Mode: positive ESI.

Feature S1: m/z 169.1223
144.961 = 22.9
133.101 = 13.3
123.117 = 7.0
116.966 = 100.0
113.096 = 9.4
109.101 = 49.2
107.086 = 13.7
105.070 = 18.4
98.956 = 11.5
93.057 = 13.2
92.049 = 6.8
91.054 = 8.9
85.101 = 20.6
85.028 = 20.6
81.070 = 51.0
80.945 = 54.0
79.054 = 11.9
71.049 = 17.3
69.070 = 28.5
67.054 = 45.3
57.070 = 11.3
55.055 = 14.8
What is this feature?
Ion formula C10H17O2+; adduct and structure open.
Assigned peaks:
55.055 = C4H7+
57.070 = C4H9+
67.054 = C5H7+
69.070 = C5H9+
71.049 = C4H7O+
79.054 = C6H7+
81.070 = C6H9+
85.028 = C4H5O2+
85.101 = C6H13+
91.054 = C7H7+
105.070 = C8H9+
107.086 = C8H11+
109.101 = C8H13+
113.096 = C7H13O+
123.117 = C9H15+
133.101 = C10H13+

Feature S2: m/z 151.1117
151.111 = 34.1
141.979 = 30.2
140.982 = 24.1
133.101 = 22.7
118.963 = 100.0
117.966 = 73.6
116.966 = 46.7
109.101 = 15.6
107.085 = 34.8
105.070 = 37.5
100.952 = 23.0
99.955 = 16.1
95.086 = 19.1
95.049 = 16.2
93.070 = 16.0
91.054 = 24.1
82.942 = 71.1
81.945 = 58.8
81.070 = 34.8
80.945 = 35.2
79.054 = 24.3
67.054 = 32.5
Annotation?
Ion formula C10H15O+; adduct and structure open. Much of the strong signal is not assigned to this ion.

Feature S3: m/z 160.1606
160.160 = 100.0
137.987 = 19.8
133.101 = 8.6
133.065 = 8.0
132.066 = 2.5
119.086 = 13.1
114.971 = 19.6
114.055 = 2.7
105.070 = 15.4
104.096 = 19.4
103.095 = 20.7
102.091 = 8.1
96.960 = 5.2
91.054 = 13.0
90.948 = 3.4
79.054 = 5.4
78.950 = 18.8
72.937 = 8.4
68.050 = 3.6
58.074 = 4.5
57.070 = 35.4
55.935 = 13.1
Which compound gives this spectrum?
No confident match or formula.

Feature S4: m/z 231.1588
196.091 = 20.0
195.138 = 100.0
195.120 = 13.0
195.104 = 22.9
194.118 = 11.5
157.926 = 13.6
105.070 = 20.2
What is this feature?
Best ion formula, uncertain: C12H23O4+.
Assigned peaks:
105.070 = C8H9+
195.138 = C12H19O2+
Candidates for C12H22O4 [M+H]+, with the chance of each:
5-hydroxy-3-(2-hydroxyethyl)-2-methylnon-2-enoic acid, CCCCC(O)CC(CCO)=C(C)C(=O)O: 0.11
other: 0.89

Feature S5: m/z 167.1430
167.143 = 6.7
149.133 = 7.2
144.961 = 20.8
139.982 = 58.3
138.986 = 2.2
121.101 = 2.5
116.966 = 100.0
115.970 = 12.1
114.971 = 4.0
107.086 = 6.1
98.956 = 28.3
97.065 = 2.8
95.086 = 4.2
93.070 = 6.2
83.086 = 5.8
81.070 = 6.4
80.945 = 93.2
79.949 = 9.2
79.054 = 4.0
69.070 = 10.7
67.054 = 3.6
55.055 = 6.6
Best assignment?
Best ion formula, uncertain: C11H19O+. Much of the strong signal is not assigned to this ion.

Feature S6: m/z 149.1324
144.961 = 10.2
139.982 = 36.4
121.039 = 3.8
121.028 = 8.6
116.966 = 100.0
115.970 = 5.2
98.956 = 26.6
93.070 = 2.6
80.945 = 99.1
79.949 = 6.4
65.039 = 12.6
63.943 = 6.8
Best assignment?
Best ion formula, uncertain: C11H17+. The call may need more than this one scan. Much of the strong signal is not assigned to this ion.

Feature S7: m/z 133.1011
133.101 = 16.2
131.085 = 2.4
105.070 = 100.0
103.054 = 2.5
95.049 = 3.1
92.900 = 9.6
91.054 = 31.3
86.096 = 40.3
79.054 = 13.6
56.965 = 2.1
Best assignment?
Mass differences fit C2H4 to 105.070, C3H6 to 91.054. Low-mass fragments fit 105.070 C8H9+, 91.054 C7H7+, 79.054 C6H7+.

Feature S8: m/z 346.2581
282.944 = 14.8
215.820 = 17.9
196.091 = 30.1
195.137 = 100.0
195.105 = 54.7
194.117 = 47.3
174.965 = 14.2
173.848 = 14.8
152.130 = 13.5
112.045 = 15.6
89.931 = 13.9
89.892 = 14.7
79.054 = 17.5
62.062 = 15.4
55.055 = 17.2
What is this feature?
Low-mass fragments fit 79.054 C6H7+, 55.055 C4H7+.
